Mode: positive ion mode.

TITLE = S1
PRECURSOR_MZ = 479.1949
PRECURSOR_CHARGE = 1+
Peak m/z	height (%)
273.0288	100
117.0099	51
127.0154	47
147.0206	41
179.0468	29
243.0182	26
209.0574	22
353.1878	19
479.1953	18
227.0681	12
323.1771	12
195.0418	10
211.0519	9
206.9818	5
Ion C21H37O8P2+, likely [M+H]+ of C21H36O8P2; structure open. (p = 0.81). Retention time: 383 s.
Chance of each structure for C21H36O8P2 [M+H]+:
- 13% COP(=O)(OC)OCC1(CO)COP(Oc2ccc(C(C)(C)C)cc2C(C)(C)C)OC1 (in silico)
- 87% none of these

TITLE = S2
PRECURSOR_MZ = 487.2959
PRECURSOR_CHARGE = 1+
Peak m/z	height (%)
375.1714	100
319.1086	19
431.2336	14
Tentatively CC(C)(C)c1cc2c(c(C(C)(C)C)c1)OP(=O)(O)Oc1c(cc(C(C)(C)C)cc1C(C)(C)C)C2 (C29H43O4P, [M+H]+). Class: Organic phosphoric acids and derivatives. (p = 0.54). Retention time: 356 s.
Chance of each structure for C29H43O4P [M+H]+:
- 54% CC(C)(C)c1cc2c(c(C(C)(C)C)c1)OP(=O)(O)Oc1c(cc(C(C)(C)C)cc1C(C)(C)C)C2
- 4% CC(C)(C)c1ccc2c(C(C)(C)C)c1Cc1c(C(C)(C)C)ccc(c1C(C)(C)C)OP(=O)(O)O2
- 4% COP1(=O)Oc2c(cc(C(C)(C)C)cc2C(C)(C)C)-c2cc(C(C)(C)C)cc(C(C)(C)C)c2O1
- 4% CC(C)(C)c1cc2c(c(C(C)(C)C)c1)Cc1c(cc(C(C)(C)C)cc1C(C)(C)C)OP(=O)(O)O2
- 34% none of these

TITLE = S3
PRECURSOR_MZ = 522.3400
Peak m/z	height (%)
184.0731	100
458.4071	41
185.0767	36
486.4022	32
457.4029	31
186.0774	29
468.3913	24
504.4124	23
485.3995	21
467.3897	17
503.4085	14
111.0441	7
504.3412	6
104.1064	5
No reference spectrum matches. No formula scored well. Fragments with one fitting formula: 111.0441 C6H7O2+, 104.1064 C5H14NO+. Retention time: 399 s.

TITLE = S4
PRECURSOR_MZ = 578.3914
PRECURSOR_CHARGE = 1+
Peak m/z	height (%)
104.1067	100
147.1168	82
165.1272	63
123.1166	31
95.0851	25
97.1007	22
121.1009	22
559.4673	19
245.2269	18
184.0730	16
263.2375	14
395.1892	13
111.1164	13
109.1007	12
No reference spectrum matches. No formula scored well. Fragments with one fitting formula: 165.1272 C11H17O+, 147.1168 C11H15+, 123.1166 C9H15+, 121.1009 C9H13+, 111.1164 C8H15+, 104.1067 C5H14NO+, 97.1007 C7H13+, 95.0851 C7H11+. Commonly read as 104.1067 (choline), though other structures fit. Retention time: 406 s.

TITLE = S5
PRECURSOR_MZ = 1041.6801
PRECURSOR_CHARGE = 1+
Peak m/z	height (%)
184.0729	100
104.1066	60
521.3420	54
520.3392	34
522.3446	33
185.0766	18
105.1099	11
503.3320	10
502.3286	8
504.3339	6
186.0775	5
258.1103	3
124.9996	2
Tentative composition C52H101N2O14P2+. The selected precursor is its M+2 isotope peak. (p = 0.54). Retention time: 411 s.

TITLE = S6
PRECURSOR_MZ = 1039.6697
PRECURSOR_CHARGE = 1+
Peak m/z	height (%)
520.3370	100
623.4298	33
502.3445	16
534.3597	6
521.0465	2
Tentative composition C52H101N2O14P2+. This scan alone may not settle the call. Some main peaks are unassigned, so the spectrum may be mixed. Retention time: 408 s.

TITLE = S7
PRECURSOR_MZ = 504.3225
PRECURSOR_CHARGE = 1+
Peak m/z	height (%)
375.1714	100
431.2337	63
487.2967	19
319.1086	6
Fragment formulas: 431.2337 C25H36O4P+, 375.1714 C21H28O4P+. Tentative composition C29H47NO4P+. (p = 0.59). Retention time: 367 s.
Chance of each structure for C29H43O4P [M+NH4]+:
- 47% CC(C)(C)c1cc2c(c(C(C)(C)C)c1)OP(=O)(O)Oc1c(cc(C(C)(C)C)cc1C(C)(C)C)C2
- 53% none of these

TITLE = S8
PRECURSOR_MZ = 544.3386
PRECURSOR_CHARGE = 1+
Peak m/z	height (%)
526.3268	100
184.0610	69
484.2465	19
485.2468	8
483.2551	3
Tentative composition C28H51NO7P+. This scan alone may not settle the call. (p = 0.70). Retention time: 394 s.

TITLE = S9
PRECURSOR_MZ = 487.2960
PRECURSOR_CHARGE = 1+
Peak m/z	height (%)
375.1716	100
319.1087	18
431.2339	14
Assigned ions: 375.1716 C21H28O4P+, 319.1087 C17H20O4P+. Tentatively CC(C)(C)c1cc2c(c(C(C)(C)C)c1)OP(=O)(O)Oc1c(cc(C(C)(C)C)cc1C(C)(C)C)C2 (C29H43O4P, [M+H]+). Class: Organic phosphoric acids and derivatives. (p = 0.54). Retention time: 367 s.
Chance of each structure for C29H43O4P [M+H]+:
- 54% CC(C)(C)c1cc2c(c(C(C)(C)C)c1)OP(=O)(O)Oc1c(cc(C(C)(C)C)cc1C(C)(C)C)C2
- 4% CC(C)(C)c1ccc2c(C(C)(C)C)c1Cc1c(C(C)(C)C)ccc(c1C(C)(C)C)OP(=O)(O)O2
- 4% COP1(=O)Oc2c(cc(C(C)(C)C)cc2C(C)(C)C)-c2cc(C(C)(C)C)cc(C(C)(C)C)c2O1
- 4% CC(C)(C)c1cc2c(c(C(C)(C)C)c1)Cc1c(cc(C(C)(C)C)cc1C(C)(C)C)OP(=O)(O)O2
- 34% none of these

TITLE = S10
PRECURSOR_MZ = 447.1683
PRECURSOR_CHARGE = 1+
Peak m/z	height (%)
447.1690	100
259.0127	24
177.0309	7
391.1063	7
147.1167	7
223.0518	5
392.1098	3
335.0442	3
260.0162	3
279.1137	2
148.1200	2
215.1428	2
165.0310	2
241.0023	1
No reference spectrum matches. No formula scored well. Mass differences fit C4H8 to 391.1063. Fragments with one fitting formula: 147.1167 C11H15+. Retention time: 403 s.

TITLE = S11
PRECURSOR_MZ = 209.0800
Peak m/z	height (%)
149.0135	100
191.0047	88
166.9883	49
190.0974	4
Tentative composition C11H13O4+. Some main peaks are unassigned, so the spectrum may be mixed. Retention time: 386 s.

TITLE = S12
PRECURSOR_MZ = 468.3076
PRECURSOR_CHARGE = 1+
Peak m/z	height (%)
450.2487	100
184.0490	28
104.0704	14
Tentative composition C22H47NO7P+. This scan alone may not settle the call. Some main peaks are unassigned, so the spectrum may be mixed. Retention time: 369 s.

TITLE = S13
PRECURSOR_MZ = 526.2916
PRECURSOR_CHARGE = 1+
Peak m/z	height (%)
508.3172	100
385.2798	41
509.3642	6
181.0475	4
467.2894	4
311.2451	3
Tentative composition C27H45NO7P+. This scan alone may not settle the call. Retention time: 398 s.

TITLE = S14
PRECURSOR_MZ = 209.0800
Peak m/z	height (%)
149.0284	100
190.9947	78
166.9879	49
Tentative composition C11H13O4+. This scan alone may not settle the call. Some main peaks are unassigned, so the spectrum may be mixed. Retention time: 396 s.

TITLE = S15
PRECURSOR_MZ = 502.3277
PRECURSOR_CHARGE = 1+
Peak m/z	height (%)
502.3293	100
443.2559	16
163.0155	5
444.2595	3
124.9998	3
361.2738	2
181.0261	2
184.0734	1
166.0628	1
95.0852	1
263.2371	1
Fragments: 443.2559 C23H40O6P+, 163.0155 C5H8O4P+, 124.9998 C2H6O4P+. Tentative composition C26H49NO6P+. (p = 0.88). Retention time: 406 s.

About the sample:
Organism or sample type: Homo sapiens
Mass spectrometer: LTQ Velos ETD
Clinical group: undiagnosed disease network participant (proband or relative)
Method: LC-MS/MS lipidomics, positive mode
Material: blood plasma
Study: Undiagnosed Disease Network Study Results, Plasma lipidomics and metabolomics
